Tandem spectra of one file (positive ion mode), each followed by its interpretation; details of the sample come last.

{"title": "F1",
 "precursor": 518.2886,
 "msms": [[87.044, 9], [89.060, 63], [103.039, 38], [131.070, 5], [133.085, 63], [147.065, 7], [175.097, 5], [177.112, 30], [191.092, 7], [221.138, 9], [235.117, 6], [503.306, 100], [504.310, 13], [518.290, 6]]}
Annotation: Fragments with one fitting formula: 103.039 C4H7O3+, 89.060 C4H9O2+, 87.044 C4H7O2+. Formula: undetermined. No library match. Eluted at 2.9 min.

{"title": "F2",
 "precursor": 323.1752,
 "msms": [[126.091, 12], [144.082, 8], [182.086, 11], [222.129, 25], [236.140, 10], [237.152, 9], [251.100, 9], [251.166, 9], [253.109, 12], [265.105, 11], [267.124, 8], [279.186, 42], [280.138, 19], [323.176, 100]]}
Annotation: Mass differences fit CO2 to 279.186. Peaks explained: 279.186 C19H23N2+, 126.091 C7H12NO+. [M+H]+ of C20H22N2O2, probably Apovincaminic acid, CCC12C=C(C(=O)O)n3c4c(c5ccccc53)CCN(CCC1)C42. Eluted at 2.9 min.

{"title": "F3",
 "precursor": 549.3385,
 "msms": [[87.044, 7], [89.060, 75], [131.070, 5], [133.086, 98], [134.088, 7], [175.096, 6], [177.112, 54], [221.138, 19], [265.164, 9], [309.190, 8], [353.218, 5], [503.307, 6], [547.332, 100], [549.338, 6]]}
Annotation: Fragments with one fitting formula: 89.060 C4H9O2+, 87.044 C4H7O2+. Formula: undetermined. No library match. Eluted at 2.9 min.

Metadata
Organism: Homo sapiens
MS platform: maXis impact HD
Material: stool (fecal swab)
Method: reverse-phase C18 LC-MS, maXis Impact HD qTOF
Extract: 90% ethanol-water
Title: American Gut Phase 1 - Metabolomics
